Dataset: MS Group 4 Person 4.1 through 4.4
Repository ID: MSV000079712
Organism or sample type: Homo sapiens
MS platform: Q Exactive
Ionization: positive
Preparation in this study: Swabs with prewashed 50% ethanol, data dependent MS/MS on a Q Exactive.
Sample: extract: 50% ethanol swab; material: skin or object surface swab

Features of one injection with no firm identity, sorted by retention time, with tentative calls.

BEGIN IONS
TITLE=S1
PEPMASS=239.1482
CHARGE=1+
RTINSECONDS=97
89.0602 100 C4H9O2+
90.0635 6
95.0497 6 C6H7O+
133.0860 49
139.0390 8
177.0909 6
179.0688 7
181.0498 8
181.0854 9
194.9462 8
195.1039 6
217.0155 6
217.9601 6
223.0961 9
END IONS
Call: Tentatively pentaethylene glycol, OCCOCCOCCOCCOCCO or a related isomer (C10H22O6, [M+H]+).
Possible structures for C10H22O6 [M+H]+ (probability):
pentaethylene glycol, OCCOCCOCCOCCOCCO (0.43)
none of these (0.57)

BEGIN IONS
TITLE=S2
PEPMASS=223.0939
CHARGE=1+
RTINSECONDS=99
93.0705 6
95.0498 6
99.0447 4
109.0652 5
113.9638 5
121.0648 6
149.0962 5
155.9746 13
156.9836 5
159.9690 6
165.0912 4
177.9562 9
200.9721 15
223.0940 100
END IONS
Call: Ion formula C10H16NaO4+; adduct and structure open. This scan alone may not settle the call.

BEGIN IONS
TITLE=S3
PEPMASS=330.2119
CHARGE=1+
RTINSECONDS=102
87.0446 100 C4H7O2+
88.0479 5
89.0602 5 C4H9O2+
131.0704 8 C6H11O3+
157.0859 3
175.0965 29 C8H15O4+
176.0999 3
263.1487 10 C12H23O6+ (loss of CH9NO2)
END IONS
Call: Tentative composition C13H32NO8+. Another ion of the same compound would help confirm this.

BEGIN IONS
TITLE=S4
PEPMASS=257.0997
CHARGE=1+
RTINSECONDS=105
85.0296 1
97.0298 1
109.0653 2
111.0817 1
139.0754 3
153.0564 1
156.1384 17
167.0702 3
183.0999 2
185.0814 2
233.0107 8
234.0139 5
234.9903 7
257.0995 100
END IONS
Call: Mass differences fit C2H2O3 to 183.0999. Fragments with one fitting formula: 85.0296 C4H5O2+. No confident formula. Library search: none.

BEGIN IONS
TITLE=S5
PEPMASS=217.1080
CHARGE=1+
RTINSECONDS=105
83.0497 14 C5H7O+
83.0861 6 C6H11+
85.0653 6 C5H9O+
87.0446 13 C4H7O2+
101.0601 7 C5H9O2+
111.0444 24 C6H7O2+
127.0756 7 C7H11O2+ (loss of C3H6O3)
129.0548 10 C6H9O3+ (loss of C4H8O2)
144.0809 31
155.0703 100 C8H11O3+ (loss of C2H6O2)
156.0737 10
173.0809 13 C8H13O4+ (loss of C2H4O)
199.0964 7 C10H15O4+ (loss of H2O)
217.1069 79 C10H17O5+ precursor
END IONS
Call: Tentative composition C10H17O5+.

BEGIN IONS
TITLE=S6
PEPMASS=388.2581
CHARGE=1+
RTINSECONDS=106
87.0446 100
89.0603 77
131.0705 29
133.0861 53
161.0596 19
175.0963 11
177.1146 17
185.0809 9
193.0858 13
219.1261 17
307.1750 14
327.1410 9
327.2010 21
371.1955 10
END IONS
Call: Fragments with one fitting formula: 89.0603 C4H9O2+, 87.0446 C4H7O2+. No confident formula. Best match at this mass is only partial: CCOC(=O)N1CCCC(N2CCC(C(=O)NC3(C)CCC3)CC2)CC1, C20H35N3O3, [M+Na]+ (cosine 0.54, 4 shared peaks).

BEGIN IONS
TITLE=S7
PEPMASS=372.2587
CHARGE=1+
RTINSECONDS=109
87.0447 3
89.0602 100 C4H9O2+
90.0635 5
133.0860 91
134.0894 7
177.1121 29
178.1159 3
221.1381 6
239.1487 6 C10H23O6+
283.1752 5 C12H27O7+ (loss of C4H11NO)
327.2011 89 C14H31O8+ (loss of C2H7N)
328.2045 17
329.2066 3
372.2591 15 C16H38NO8+ precursor
END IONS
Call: Ion C16H38NO8+, likely [M+NH4]+ of C16H34O8; structure open. Class: Organooxygen compounds.
Possible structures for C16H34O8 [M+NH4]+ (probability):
CCOCCOCCOCCOCCOCCOCCOCCO (0.30)
CCC(O)COCCOCCOCCOCCOCCOCCO (0.05)
none of these (0.65)

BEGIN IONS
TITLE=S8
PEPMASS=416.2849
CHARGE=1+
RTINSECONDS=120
87.0446 4 C4H7O2+
89.0602 100 C4H9O2+
90.0636 5
131.0705 2
133.0860 87
134.0893 6
177.1121 34
178.1157 4
221.1380 6 C10H21O5+
283.1748 6 C12H27O7+
327.2010 4 C14H31O8+ (loss of C4H11NO)
371.2273 64 C16H35O9+ (loss of C2H7N)
372.2308 14
416.2850 18 C18H42NO9+ precursor
END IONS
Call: Ion C18H42NO9+, likely [M+NH4]+ of C18H38O9; structure open.
Possible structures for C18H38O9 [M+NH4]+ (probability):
3,6,9,12,15,18,21,24-octaoxahexacosan-1-ol, CCOCCOCCOCCOCCOCCOCCOCCOCCO (0.41)
none of these (0.59)

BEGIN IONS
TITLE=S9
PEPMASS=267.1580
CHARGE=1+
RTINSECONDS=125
99.0445 22 C5H7O2+
103.0758 10 C5H11O2+
107.0858 8 C8H11+
109.0651 11 C7H9O+
123.0820 8
149.0961 9 C10H13O+
167.1067 11 C10H15O2+
173.0962 11 C12H13O+ (loss of C3H10O3)
191.1064 9 C12H15O2+ (loss of C3H8O2)
209.1165 23 C12H17O3+ (loss of C3H6O)
231.1381 8 C15H19O2+ (loss of 2 H2O)
249.1156 17
249.1521 13
267.1609 100 C15H23O4+ precursor
END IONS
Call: Ion C15H23O4+, likely [M+H]+ of C15H22O4; structure open. This scan alone may not settle the call.

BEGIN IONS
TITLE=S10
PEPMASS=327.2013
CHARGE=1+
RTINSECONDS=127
87.0446 3
89.0603 100 C4H9O2+ from *CCOCCO
90.0635 5
107.0705 3
133.0861 59
134.0893 4
177.1122 13
239.1484 2
283.1748 3
327.2027 9 C14H31O8+ precursor
END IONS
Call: Likely heptaethylene glycol, OCCOCCOCCOCCOCCOCCOCCO (C14H30O8, [M+H]+).
Possible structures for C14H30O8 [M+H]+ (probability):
heptaethylene glycol, OCCOCCOCCOCCOCCOCCOCCO (0.82)
none of these (0.18)

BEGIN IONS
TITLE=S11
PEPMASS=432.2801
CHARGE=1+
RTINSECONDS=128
87.0446 5 C4H7O2+
89.0603 100 C4H9O2+ from *CCOCCO
90.0635 5
131.0704 2
133.0861 70
134.0893 5
177.1122 21
178.1156 2
221.1384 4 C10H21O5+ from *CCOCCOCCOCCOCCO
371.2275 2
415.2536 22 C18H39O10+ (loss of NH3)
416.2570 6
END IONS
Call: Likely Nonaethylene glycol, OCCOCCOCCOCCOCCOCCOCCOCCOCCO (C18H38O10, [M+NH4]+). Class: Organooxygen compounds.
Possible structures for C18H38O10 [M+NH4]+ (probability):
Nonaethylene glycol, OCCOCCOCCOCCOCCOCCOCCOCCOCCO (0.88)
none of these (0.12)

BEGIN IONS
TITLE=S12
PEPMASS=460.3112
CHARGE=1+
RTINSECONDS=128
87.0446 5 C4H7O2+
89.0603 100 C4H9O2+
90.0635 6
131.0704 3
133.0860 86
134.0893 6
177.1121 31
178.1154 3
221.1383 6 C10H21O5+
327.2004 4
371.2274 4 C16H35O9+ (loss of C4H11NO)
415.2535 43 C18H39O10+ (loss of C2H7N)
416.2567 11
460.3113 18 C20H46NO10+ precursor
END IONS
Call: Tentatively PEG-10EO, CCOCCOCCOCCOCCOCCOCCOCCOCCOCCO (C20H42O10, [M+NH4]+).
Possible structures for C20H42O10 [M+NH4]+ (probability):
PEG-10EO, CCOCCOCCOCCOCCOCCOCCOCCOCCOCCO (0.55)
none of these (0.45)

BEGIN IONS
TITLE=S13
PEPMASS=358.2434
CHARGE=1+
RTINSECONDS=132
86.0970 4
87.0448 4
89.0603 78 C4H9O2+
90.0634 4
103.0758 100 C5H11O2+ from *CCOCCOC
104.0790 7
133.0860 56
134.0893 4
147.1016 39 C7H15O3+ from *CCOCCOCCOC
148.1048 4
177.1122 16
297.1903 3
341.2169 44 C15H33O8+ (loss of NH3)
342.2202 9
END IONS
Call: Likely COCCOCCOCCOCCOCCOCCOCCO (C15H32O8, [M+NH4]+).
Possible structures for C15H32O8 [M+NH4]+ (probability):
COCCOCCOCCOCCOCCOCCOCCO (0.76)
none of these (0.24)

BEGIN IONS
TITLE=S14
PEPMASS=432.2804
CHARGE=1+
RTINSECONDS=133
87.0446 5 C4H7O2+
89.0603 100 C4H9O2+ from *CCOCCO
90.0636 5
131.0703 2
133.0860 77
134.0893 6
177.1121 25
178.1156 2
221.1378 4 C10H21O5+ from *CCOCCOCCOCCOCCO
327.2007 2
371.2261 3
415.2535 27 C18H39O10+ (loss of NH3)
416.2577 6
END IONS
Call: Likely Nonaethylene glycol, OCCOCCOCCOCCOCCOCCOCCOCCOCCO (C18H38O10, [M+NH4]+).
Possible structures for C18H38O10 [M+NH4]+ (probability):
Nonaethylene glycol, OCCOCCOCCOCCOCCOCCOCCOCCOCCO (0.88)
none of these (0.12)

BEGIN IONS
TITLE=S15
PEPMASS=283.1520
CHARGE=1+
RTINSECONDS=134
89.0602 100 C4H9O2+
95.0498 11 C6H7O+
99.0445 18 C5H7O2+
109.0651 9 C7H9O+
123.0805 11 C8H11O+
125.0600 10 C7H9O2+
133.0861 50
145.1012 7 C11H13+
177.1123 8
189.0912 9 C12H13O2+ (loss of C3H10O3)
207.1015 8 C12H15O3+ (loss of C3H8O2)
247.1332 13 C15H19O3+ (loss of 2 H2O)
265.1470 17
283.1561 52 C15H23O5+ precursor
END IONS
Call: Tentative composition C15H23O5+. This scan alone may not settle the call.
Possible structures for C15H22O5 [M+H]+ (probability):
artemisinin, CC1CCC2C(C)C(=O)OC3OC4(C)CCC1C32OO4 (0.16)
CCC1C(=O)OC2OC3(C)CCC4CCCC1C42OO3 (0.04)
CC1COC2OC3(C)CCC4C(C)C(=O)CC1C24OO3 (0.03)
CC1CCC2CC(=O)OC3(C)OC4(C)CCC1C23OO4 (0.03)
CC12CC3OC4CCC(=O)OC4CC3OC1CCCO2 (0.03)
none of these (0.71)

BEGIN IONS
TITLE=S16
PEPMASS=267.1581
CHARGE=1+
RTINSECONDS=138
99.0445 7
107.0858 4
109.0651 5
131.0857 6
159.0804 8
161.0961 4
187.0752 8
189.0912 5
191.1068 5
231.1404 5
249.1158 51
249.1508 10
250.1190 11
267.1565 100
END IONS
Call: Fragments with one fitting formula: 131.0857 C10H11+, 107.0858 C8H11+. No confident formula. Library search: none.

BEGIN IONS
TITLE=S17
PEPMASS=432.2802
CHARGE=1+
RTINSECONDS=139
87.0446 7 C4H7O2+
89.0603 100 C4H9O2+ from *CCOCCO
90.0635 5
131.0704 3
133.0860 72
134.0893 5
177.1121 22
185.0809 2
221.1382 3
303.0856 2
327.2011 3
371.2270 2
415.2535 22 C18H39O10+ (loss of NH3)
416.2571 6
END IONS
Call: Likely Nonaethylene glycol, OCCOCCOCCOCCOCCOCCOCCOCCOCCO (C18H38O10, [M+NH4]+).
Possible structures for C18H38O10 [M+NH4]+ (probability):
Nonaethylene glycol, OCCOCCOCCOCCOCCOCCOCCOCCOCCO (0.88)
none of these (0.12)

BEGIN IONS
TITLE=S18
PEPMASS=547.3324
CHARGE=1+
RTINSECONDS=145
87.0446 10 C4H7O2+
89.0602 100 C4H9O2+ from *CCOCCO
90.0635 5
131.0703 4
133.0860 57
134.0892 4
177.1120 13
END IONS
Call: Likely dodecaethylene glycol, OCCOCCOCCOCCOCCOCCOCCOCCOCCOCCOCCOCCO (C24H50O13, [M+H]+).
Possible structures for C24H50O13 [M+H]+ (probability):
dodecaethylene glycol, OCCOCCOCCOCCOCCOCCOCCOCCOCCOCCOCCOCCO (0.84)
none of these (0.16)

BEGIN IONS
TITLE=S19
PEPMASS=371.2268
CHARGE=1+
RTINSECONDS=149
87.0446 5 C4H7O2+
89.0602 100 C4H9O2+ from *CCOCCO
90.0635 5
107.0707 3
107.0858 3
133.0875 59
133.1028 18
134.0893 4
137.0962 10 C9H13O+
149.1327 3
177.1121 15
191.1428 8 C13H19O+
209.1536 5 C13H21O2+
371.2294 5 C16H35O9+ precursor
END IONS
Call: Likely Octaethylene glycol, OCCOCCOCCOCCOCCOCCOCCOCCO (C16H34O9, [M+H]+). Class: Organooxygen compounds.
Possible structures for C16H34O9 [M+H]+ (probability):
Octaethylene glycol, OCCOCCOCCOCCOCCOCCOCCOCCO (0.88)
none of these (0.12)

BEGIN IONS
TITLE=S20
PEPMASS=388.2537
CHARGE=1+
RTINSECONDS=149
87.0447 6 C4H7O2+
89.0602 100 C4H9O2+ from *CCOCCO
90.0634 4
123.0443 3
133.0860 66
134.0892 5
177.1121 22
181.0497 5 C9H9O4+
192.0393 5
221.1384 3
283.1799 3
327.2027 4
371.2273 30 C16H35O9+ (loss of NH3)
372.2307 8
END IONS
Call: Likely Octaethylene glycol, OCCOCCOCCOCCOCCOCCOCCOCCO (C16H34O9, [M+NH4]+). Class: Organooxygen compounds.
Possible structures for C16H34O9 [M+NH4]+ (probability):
Octaethylene glycol, OCCOCCOCCOCCOCCOCCOCCOCCO (0.89)
none of these (0.11)

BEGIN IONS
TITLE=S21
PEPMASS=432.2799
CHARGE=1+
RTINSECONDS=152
87.0446 7 C4H7O2+
89.0603 100 C4H9O2+ from *CCOCCO
90.0636 5
103.0395 3
127.0391 5 C6H7O3+
133.0860 69
134.0893 6
177.1121 21
181.0495 4 C9H9O4+
283.0599 12
313.0703 9
337.0708 5
415.2533 21 C18H39O10+ (loss of NH3)
416.2570 7
END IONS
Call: Likely Nonaethylene glycol, OCCOCCOCCOCCOCCOCCOCCOCCOCCO (C18H38O10, [M+NH4]+).
Possible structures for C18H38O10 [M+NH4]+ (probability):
Nonaethylene glycol, OCCOCCOCCOCCOCCOCCOCCOCCOCCO (0.85)
none of these (0.15)

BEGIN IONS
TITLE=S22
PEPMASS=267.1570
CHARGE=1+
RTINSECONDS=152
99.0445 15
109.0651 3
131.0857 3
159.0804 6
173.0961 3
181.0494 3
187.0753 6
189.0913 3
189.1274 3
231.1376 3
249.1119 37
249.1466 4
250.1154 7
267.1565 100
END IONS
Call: Tentative composition C13H24NaO4+. Another ion of the same compound would help confirm this.

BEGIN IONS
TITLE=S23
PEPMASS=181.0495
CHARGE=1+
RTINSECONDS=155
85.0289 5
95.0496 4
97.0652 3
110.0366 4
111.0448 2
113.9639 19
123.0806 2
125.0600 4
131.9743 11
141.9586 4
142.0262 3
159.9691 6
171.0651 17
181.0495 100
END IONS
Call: Ion formula C9H9O4+; adduct and structure open.

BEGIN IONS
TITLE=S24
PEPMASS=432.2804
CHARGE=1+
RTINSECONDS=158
87.0446 14 C4H7O2+
89.0603 100 C4H9O2+ from *CCOCCO
90.0635 5
107.0706 3
131.0704 4
133.0860 69
134.0892 5
177.1121 22
178.1155 2
221.1383 3
271.0599 5
327.2010 3
415.2533 20 C18H39O10+ (loss of NH3)
416.2574 6
END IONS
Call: Likely Nonaethylene glycol, OCCOCCOCCOCCOCCOCCOCCOCCOCCO (C18H38O10, [M+NH4]+). Class: Organooxygen compounds.
Possible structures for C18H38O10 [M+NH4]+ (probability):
Nonaethylene glycol, OCCOCCOCCOCCOCCOCCOCCOCCOCCO (0.87)
none of these (0.13)

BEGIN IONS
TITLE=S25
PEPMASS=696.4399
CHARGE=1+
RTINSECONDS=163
87.0446 19 C4H7O2+
89.0603 100 C4H9O2+ from *CCOCCO
90.0635 5
107.0708 3
131.0703 7 C6H11O3+
133.0860 68
134.0894 5
175.0966 4
177.1121 20
178.1176 2
221.1394 3
283.1785 2
447.3540 2
679.4204 4
END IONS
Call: Likely HO-PEG15-OH, OCCOCCOCCOCCOCCOCCOCCOCCOCCOCCOCCOCCOCCOCCOCCO (C30H62O16, [M+NH4]+). Class: Organooxygen compounds.
Possible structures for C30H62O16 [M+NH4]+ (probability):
HO-PEG15-OH, OCCOCCOCCOCCOCCOCCOCCOCCOCCOCCOCCOCCOCCOCCOCCO (0.89)
none of these (0.11)

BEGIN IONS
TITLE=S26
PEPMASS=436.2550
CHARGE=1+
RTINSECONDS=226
83.0861 20 C6H11+
101.0601 23 C5H9O2+
111.0444 40 C6H7O2+
125.0963 24 C8H13O+
129.0547 60 C6H9O3+
147.0652 52 C6H11O4+
175.0967 25 C8H15O4+
189.1121 29 C9H17O4+
201.1121 100 C10H17O4+
213.1120 33 C11H17O4+
227.1276 46 C12H19O4+
231.1226 47 C11H19O5+
245.1382 49 C12H21O5+
401.2168 39 C20H33O8+ (loss of H2O + NH3)
END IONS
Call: Tentatively (AA-BD)2 linear, O=C(O)CCCCC(=O)OCCCCOC(=O)CCCCC(=O)OCCCCO (C20H34O9, [M+NH4]+).
Possible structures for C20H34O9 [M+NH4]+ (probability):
(AA-BD)2 linear, O=C(O)CCCCC(=O)OCCCCOC(=O)CCCCC(=O)OCCCCO (0.59)
none of these (0.41)

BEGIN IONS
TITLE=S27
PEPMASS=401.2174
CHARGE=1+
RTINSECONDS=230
83.0861 100 C6H11+
97.1016 61 C7H13+
107.0859 16 C8H11+
111.0807 49 C7H11O+
125.0963 78 C8H13O+
129.0912 10 C7H13O2+
157.0860 21 C8H13O3+
175.0965 69 C8H15O4+
189.1120 57 C9H17O4+
213.1120 36 C11H17O4+
227.1276 45 C12H19O4+
236.0801 15
383.2059 14 C20H31O7+ (loss of H2O)
401.2168 84 C20H33O8+ precursor
END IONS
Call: Tentative composition C20H33O8+. Possibly formed in the source.

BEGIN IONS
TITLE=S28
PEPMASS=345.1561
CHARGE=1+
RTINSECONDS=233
83.0497 10 C5H7O+
89.0602 8 C4H9O2+
101.0602 6 C5H9O2+
111.0443 21 C6H7O2+
127.0755 6 C7H11O2+
129.0546 6 C6H9O3+
137.0597 6 C8H9O2+
155.0702 100 C8H11O3+
156.0735 10
173.0808 78 C8H13O4+
174.0842 8
217.1069 40 C10H17O5+
218.1104 6
345.1547 69 C16H25O8+ precursor
END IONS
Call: Tentative composition C16H25O8+.

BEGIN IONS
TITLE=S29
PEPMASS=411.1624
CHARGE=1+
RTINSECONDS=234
81.0704 3 C6H9+
87.0445 6 C4H7O2+
89.0602 7 C4H9O2+
95.0860 3 C7H11+
99.0445 3 C5H7O2+
107.0858 3 C8H11+
109.1014 4 C8H13+
125.0962 4 C8H13O+
133.0861 4
143.1067 9 C8H15O2+
197.0784 3 C8H14NaO4+
199.1326 3 C11H19O3+
213.0736 5 C8H14NaO5+
411.1614 100 C18H28NaO9+ precursor
END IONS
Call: Tentatively 1,4,7,14,17-pentaoxacyclotricosane-8,13,18,23-tetrone, O=C1CCCCC(=O)OCCOC(=O)CCCCC(=O)OCCOCCO1 (C18H28O9, [M+Na]+). Another ion of the same compound would help confirm this.
